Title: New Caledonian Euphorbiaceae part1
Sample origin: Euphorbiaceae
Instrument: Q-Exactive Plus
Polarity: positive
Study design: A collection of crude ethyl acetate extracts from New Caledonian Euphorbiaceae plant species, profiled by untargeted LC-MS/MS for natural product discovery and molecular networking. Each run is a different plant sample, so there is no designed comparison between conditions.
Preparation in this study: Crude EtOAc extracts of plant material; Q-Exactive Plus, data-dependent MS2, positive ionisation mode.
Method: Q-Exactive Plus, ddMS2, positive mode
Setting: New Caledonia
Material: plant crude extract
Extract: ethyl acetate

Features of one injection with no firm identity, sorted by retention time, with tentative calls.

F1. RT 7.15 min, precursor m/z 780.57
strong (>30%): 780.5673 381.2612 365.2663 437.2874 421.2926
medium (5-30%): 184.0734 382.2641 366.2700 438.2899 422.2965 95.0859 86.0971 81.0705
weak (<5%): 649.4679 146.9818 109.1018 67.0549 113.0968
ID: By mass alone: 109.1018 C8H13+, 95.0859 C7H11+, 86.0971 C5H12N+, 81.0705 C6H9+.

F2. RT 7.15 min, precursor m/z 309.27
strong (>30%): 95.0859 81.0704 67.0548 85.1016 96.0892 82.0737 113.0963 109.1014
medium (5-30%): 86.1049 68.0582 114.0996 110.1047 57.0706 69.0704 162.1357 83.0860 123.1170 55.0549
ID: By mass alone: 109.1014 C8H13+, 95.0859 C7H11+, 85.1016 C6H13+, 83.0860 C6H11+, 81.0704 C6H9+, 69.0704 C5H9+, 67.0548 C5H7+.

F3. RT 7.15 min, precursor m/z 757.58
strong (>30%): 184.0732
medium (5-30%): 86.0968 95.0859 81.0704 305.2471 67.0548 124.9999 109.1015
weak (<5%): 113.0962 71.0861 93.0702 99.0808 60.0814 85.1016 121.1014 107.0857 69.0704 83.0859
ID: By mass alone: 109.1015 C8H13+, 95.0859 C7H11+, 86.0968 C5H12N+, 81.0704 C6H9+, 67.0548 C5H7+.

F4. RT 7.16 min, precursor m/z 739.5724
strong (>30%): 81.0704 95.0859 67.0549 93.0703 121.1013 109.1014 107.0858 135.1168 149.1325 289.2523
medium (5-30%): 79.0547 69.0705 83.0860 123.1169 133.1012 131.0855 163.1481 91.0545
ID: By mass alone: 163.1481 C12H19+, 149.1325 C11H17+, 133.1012 C10H13+, 131.0855 C10H11+, 109.1014 C8H13+, 107.0858 C8H11+, 95.0859 C7H11+, 93.0703 C7H9+, 91.0545 C7H7+, 83.0860 C6H11+, 81.0704 C6H9+, 79.0547 C6H7+, 69.0705 C5H9+, 67.0549 C5H7+.

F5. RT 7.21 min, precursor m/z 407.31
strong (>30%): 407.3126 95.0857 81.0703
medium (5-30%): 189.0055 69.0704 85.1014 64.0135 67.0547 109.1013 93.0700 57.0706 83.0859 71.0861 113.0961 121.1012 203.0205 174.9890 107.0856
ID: By mass alone: 113.0961 C7H13O+, 109.1013 C8H13+, 107.0856 C8H11+, 95.0857 C7H11+, 93.0700 C7H9+, 85.1014 C6H13+, 83.0859 C6H11+, 81.0703 C6H9+, 71.0861 C5H11+, 69.0704 C5H9+, 67.0547 C5H7+.

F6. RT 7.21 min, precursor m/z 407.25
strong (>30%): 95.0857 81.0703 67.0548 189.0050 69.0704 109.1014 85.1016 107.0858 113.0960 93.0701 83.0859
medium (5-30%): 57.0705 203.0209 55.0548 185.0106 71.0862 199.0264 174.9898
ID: By mass alone: 113.0960 C7H13O+, 109.1014 C8H13+, 107.0858 C8H11+, 95.0857 C7H11+, 93.0701 C7H9+, 85.1016 C6H13+, 83.0859 C6H11+, 81.0703 C6H9+, 71.0862 C5H11+, 69.0704 C5H9+, 67.0548 C5H7+, 57.0705 C4H9+, 55.0548 C4H7+.

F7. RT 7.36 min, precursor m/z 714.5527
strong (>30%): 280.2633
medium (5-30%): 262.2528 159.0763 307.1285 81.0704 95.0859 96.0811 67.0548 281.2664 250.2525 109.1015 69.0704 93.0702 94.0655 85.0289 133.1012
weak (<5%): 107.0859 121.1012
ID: By mass alone: 159.0763 C6H11N2O3+, 133.1012 C10H13+, 109.1015 C8H13+, 96.0811 C6H10N+, 95.0859 C7H11+, 94.0655 C6H8N+, 93.0702 C7H9+, 85.0289 C4H5O2+, 81.0704 C6H9+, 69.0704 C5H9+, 67.0548 C5H7+.

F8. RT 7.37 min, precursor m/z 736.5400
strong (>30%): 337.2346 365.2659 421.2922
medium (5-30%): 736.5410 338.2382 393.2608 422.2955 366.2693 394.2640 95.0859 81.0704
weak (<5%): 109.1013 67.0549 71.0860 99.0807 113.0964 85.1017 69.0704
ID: C41H76NaO9+; most likely C41H76O9 as [M+Na]+. No structure assigned. What was isolated is the M+1 isotope of that ion.
